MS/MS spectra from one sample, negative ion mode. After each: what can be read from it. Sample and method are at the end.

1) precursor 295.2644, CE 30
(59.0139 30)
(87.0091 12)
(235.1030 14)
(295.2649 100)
Tentative composition C19H35O2-. Another ion of the same compound would help confirm this. Estimated probability 0.53. The spectrum may be mixed. Retention 72 s.

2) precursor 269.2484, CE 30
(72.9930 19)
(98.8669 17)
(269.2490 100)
Tentative composition C17H33O2-. A better scan would help confirm this. The spectrum may be mixed. Retention 72 s.

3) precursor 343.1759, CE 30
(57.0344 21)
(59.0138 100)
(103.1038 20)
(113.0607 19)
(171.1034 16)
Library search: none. Formula: undetermined. The spectrum may be mixed. Retention 72 s.

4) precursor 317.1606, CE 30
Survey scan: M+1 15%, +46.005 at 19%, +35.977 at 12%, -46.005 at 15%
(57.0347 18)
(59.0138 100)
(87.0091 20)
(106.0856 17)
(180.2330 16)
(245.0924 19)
Composition C15H25O7-; not identified further. A better scan would help confirm this. Estimated probability 0.90. Retention 71 s.

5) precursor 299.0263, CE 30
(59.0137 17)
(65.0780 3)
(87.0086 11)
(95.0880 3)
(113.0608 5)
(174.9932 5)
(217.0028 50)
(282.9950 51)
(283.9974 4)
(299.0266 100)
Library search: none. Formula: undetermined. The spectrum may be mixed. Retention 70 s.

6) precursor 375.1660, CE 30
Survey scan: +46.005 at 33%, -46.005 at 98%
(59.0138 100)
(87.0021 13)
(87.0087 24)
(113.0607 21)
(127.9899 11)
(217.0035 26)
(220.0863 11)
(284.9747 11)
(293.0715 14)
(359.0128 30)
Tentative composition C17H27O9-. Estimated probability 0.81. Retention 72 s.

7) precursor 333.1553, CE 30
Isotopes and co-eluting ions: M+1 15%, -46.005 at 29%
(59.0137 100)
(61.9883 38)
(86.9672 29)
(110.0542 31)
Tentative composition C15H25O8-. Estimated probability 0.59. Retention 73 s.

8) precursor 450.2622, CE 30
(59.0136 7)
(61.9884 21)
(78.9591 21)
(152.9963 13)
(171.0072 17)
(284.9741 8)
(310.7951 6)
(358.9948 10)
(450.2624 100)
Assigned ions: 171.0072 C3H8O6P-, 152.9963 C3H6O5P-, 78.9591 O3P-, 59.0136 C2H3O2-. Tentative composition C21H41NO7P-. Class: Glycerophospholipids. Estimated probability 0.76. The spectrum may be mixed. Retention 72 s.

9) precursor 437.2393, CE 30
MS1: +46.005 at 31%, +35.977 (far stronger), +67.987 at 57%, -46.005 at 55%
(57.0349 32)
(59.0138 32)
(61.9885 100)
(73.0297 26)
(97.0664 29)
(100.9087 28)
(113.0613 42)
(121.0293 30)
Tentative composition C20H37O10-. Another ion of the same compound would help confirm this. Estimated probability 0.72. Retention 70 s.

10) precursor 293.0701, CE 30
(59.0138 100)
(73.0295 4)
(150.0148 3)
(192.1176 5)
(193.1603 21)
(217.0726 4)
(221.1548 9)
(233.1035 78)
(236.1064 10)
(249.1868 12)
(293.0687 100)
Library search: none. Ranked ion formulas (unconfirmed): C11H17O7S- 0.44. The spectrum may be mixed. Retention 71 s.

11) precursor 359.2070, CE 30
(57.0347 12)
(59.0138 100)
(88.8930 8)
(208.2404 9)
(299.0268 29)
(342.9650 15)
Tentative composition C18H31O7-. Estimated probability 0.55. The spectrum may be mixed. Retention 72 s.

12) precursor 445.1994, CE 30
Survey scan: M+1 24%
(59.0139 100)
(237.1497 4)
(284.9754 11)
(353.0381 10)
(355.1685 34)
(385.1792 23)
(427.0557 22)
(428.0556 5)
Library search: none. Ranked ion formulas (unconfirmed): C21H34O8P- 0.89. The first would be C21H35O8P as [M-H]-. Under C21H34O8P-: fragments: 385.1792 C19H30O6P-, 355.1685 C18H28O5P-, 59.0139 C2H3O2-. Precursor loses C2H4O2 to 385.1792. Retention 70 s.

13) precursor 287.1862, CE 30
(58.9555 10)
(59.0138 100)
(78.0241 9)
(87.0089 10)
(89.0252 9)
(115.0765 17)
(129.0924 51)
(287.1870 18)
Tentative composition C15H27O5-. Estimated probability 0.62. The spectrum may be mixed. Retention 72 s.

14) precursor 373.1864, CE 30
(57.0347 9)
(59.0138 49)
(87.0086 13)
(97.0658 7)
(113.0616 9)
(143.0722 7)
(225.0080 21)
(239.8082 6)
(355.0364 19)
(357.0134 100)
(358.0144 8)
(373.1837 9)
Composition C18H29O8-; not identified further. A better scan would help confirm this. Some main peaks are unassigned, so the spectrum may be mixed. The spectrum may be mixed. Retention 72 s.

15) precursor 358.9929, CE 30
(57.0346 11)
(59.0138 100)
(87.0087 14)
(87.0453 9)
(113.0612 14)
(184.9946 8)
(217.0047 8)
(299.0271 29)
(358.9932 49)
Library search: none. Ranked ion formulas (unconfirmed): C13H12ClN2O4S2- 0.63. The first would be C13H13ClN2O4S2 as [M-H]-. The spectrum may be mixed. Retention 71 s.

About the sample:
Organism: Caenorhabditis elegans
MS platform: Thermo Orbitrap ID-X Tribrid
Run details: method: negative mode lipidomics, C18; material: whole worms (day 1 adults); time: day 1 adult; medium: NGM plates with OP50, 51 mM NaCl; genotype: wild type; chromatography: Reversed phase; Thermo Accucore Vanquish C18+ UHPLC (100 x 2.1mm, 1.5um)
Study: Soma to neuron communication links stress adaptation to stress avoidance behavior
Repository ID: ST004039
